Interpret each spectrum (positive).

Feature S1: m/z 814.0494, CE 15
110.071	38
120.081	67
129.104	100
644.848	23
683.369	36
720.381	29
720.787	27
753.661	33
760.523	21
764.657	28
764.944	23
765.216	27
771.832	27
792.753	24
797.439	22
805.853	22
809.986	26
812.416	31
By mass alone: 129.104 C6H13N2O+, 120.081 C8H10N+. Often a marker: 120.081 (phenylalanine immonium); isomers are possible. No confident formula. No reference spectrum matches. The spectrum may be mixed. tR 14.7 min.

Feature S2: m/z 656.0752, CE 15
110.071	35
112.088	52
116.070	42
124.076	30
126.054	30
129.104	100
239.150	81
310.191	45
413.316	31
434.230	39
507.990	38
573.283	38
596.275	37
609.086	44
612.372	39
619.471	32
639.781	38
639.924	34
By mass alone: 116.070 C5H10NO2+. No confident formula. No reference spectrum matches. The spectrum may be mixed. tR 14.8 min.

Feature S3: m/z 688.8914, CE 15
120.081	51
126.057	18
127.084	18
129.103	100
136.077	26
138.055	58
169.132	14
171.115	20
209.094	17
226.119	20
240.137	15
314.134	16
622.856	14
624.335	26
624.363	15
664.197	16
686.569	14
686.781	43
By mass alone: 136.077 C8H10NO+, 120.081 C8H10N+. Often a marker: 136.077 (tyrosine immonium), 120.081 (phenylalanine immonium); isomers are possible. No confident formula. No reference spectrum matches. The spectrum may be mixed. tR 14.8 min.

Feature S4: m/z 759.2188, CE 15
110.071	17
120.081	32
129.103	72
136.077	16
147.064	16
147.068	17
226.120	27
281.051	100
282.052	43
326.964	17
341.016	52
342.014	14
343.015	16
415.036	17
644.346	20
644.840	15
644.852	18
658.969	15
By mass alone: 136.077 C8H10NO+, 120.081 C8H10N+. Often a marker: 136.077 (tyrosine immonium), 120.081 (phenylalanine immonium); isomers are possible. No confident formula. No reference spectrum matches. The spectrum may be mixed. tR 14.8 min.

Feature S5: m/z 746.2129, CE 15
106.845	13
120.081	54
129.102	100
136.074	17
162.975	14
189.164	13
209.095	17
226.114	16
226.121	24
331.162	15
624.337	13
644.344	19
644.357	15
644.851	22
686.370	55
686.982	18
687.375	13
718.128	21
Reads as multiply charged ion. Another ion of the same compound would help confirm this. The spectrum may be mixed. tR 14.9 min.

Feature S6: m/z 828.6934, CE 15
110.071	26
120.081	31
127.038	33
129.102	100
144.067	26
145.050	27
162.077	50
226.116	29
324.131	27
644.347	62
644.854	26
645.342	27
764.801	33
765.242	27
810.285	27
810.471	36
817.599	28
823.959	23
By mass alone: 144.067 C6H10NO3+, 120.081 C8H10N+. Often a marker: 120.081 (phenylalanine immonium); isomers are possible. No confident formula. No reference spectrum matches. The spectrum may be mixed. tR 14.9 min.

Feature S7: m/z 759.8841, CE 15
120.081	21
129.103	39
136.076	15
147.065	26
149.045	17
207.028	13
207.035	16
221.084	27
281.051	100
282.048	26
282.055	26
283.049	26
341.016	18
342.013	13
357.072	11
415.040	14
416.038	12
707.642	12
By mass alone: 129.103 C6H13N2O+, 120.081 C8H10N+. Often a marker: 120.081 (phenylalanine immonium); isomers are possible. No confident formula. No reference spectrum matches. The spectrum may be mixed. tR 15.0 min.

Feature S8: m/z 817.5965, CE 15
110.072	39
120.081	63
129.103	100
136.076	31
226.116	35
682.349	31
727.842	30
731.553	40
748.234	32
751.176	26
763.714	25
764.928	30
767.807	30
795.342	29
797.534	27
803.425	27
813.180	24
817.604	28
By mass alone: 120.081 C8H10N+. Often a marker: 120.081 (phenylalanine immonium); isomers are possible. No confident formula. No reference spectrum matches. The spectrum may be mixed. tR 15.0 min.

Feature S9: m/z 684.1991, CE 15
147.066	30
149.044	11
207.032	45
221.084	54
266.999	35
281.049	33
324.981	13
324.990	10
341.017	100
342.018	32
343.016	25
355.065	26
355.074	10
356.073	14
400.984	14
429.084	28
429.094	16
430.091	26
Reads as siloxane background ion. The spectrum may be mixed. tR 15.1 min.

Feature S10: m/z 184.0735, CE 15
104.107	20	C5H14NO+ loss of HPO3
110.072	15
118.063	13
124.011	10
125.000	100	C2H6O4P+ loss of C3H9N
129.044	8
139.124	15
144.077	15
152.034	21
152.063	8
184.073	18	precursor
Ion formula probably C5H15NO4P+. tR 15.2 min.

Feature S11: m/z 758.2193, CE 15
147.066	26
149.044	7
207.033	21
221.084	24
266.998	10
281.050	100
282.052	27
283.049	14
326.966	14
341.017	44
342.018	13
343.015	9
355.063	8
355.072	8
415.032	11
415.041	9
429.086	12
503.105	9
Reads as siloxane background ion. tR 15.4 min.

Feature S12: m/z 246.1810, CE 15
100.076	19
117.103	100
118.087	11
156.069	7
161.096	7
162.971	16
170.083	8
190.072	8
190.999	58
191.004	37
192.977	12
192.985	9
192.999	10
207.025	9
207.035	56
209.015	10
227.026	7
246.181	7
By mass alone: 118.087 C5H12NO2+, 117.103 C5H13N2O+. No confident formula. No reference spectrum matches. tR 16.7 min.

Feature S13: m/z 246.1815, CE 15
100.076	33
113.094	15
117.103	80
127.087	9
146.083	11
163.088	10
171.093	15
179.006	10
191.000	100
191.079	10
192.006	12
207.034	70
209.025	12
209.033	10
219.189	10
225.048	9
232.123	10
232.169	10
By mass alone: 117.103 C5H13N2O+. No confident formula. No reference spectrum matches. tR 18.6 min.

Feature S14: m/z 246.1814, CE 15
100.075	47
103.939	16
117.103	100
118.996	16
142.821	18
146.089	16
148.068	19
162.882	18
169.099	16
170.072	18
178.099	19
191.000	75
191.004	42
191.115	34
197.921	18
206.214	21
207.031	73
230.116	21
By mass alone: 117.103 C5H13N2O+. No confident formula. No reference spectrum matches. tR 19.4 min.

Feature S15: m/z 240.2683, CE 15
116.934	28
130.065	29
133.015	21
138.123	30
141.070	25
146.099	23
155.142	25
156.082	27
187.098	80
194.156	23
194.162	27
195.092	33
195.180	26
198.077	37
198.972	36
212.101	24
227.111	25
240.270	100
No confident formula. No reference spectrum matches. The spectrum may be mixed. tR 20.8 min.

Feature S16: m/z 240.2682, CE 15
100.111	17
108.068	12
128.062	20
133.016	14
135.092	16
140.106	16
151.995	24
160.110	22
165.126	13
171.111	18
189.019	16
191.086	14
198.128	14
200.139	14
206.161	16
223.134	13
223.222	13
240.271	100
Ion formula probably C16H34N+. Possibly formed in the source. Much of the strong signal is not assigned to this ion. The spectrum may be mixed. tR 21.2 min.

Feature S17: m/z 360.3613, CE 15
112.076	4
119.085	3	C9H11+
142.076	3
143.164	4
163.186	3
165.872	5
194.168	3
225.037	3
268.294	17
268.301	56	C18H38N+ loss of C7H8
268.740	3
269.301	11
269.308	5
303.228	3
314.252	11
321.052	4
351.177	3
360.361	100	precursor
[M]+ of C25H46N; a weak lead is Cetalkonium, CCCCCCCCCCCCCCCC[N+](C)(C)Cc1ccccc1 or something close to it. Likely class: Benzene and substituted derivatives. tR 22.0 min.
Possible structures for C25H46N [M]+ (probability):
  Cetalkonium, CCCCCCCCCCCCCCCC[N+](C)(C)Cc1ccccc1: 35%
  none of these: 65%

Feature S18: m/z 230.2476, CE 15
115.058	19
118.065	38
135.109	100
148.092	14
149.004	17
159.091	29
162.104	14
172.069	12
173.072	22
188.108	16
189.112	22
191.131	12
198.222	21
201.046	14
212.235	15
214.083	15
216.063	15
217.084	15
Ion formula probably C14H32NO+. Much of the strong signal is not assigned to this ion. tR 22.6 min.

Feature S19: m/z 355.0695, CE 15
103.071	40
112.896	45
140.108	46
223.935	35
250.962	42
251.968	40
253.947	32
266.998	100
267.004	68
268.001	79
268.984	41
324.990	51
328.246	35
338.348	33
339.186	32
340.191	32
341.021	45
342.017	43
By mass alone: 140.108 C8H14NO+. No confident formula. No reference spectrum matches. tR 22.7 min.

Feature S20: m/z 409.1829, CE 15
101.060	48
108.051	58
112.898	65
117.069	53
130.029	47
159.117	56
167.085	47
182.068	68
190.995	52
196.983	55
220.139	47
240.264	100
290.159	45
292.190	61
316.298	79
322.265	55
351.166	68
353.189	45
By mass alone: 159.117 C12H15+, 101.060 C5H9O2+. No confident formula. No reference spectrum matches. The spectrum may be mixed. tR 22.9 min.

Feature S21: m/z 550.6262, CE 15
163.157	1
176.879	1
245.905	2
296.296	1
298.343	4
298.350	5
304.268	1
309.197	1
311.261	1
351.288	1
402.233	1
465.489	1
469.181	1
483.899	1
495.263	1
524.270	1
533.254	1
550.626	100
Ion formula probably C38H80N+. tR 23.8 min.

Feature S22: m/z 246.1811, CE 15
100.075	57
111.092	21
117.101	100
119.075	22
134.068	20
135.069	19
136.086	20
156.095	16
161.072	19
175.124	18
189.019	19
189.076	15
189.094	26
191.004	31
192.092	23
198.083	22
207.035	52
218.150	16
Mass differences fit C2H4 to 218.150. By mass alone: 117.101 C5H13N2O+, 111.092 C6H11N2+. No confident formula. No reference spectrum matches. tR 24.3 min.

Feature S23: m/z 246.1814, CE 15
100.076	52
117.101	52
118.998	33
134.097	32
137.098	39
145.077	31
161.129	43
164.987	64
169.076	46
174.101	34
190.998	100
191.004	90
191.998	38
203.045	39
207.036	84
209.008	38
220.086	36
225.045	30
By mass alone: 117.101 C5H13N2O+, 100.076 C5H10NO+. No confident formula. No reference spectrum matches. tR 24.8 min.

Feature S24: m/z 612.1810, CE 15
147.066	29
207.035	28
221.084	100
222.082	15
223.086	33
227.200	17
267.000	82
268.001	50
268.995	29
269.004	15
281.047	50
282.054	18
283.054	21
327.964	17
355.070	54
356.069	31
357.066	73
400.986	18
Reads as siloxane background ion. This scan alone may not settle the call. tR 24.8 min.

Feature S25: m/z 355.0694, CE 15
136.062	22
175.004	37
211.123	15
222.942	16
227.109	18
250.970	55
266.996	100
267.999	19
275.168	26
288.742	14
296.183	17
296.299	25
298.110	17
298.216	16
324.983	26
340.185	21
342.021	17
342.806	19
No confident formula. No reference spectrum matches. tR 24.9 min.

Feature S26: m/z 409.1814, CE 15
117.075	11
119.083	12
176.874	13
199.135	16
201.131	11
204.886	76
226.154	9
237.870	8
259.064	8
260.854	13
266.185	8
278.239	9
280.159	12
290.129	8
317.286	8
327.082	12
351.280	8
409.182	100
No confident formula. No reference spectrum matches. The spectrum may be mixed. tR 24.9 min.

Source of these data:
Instrument: Waters SYNAPT G2-S
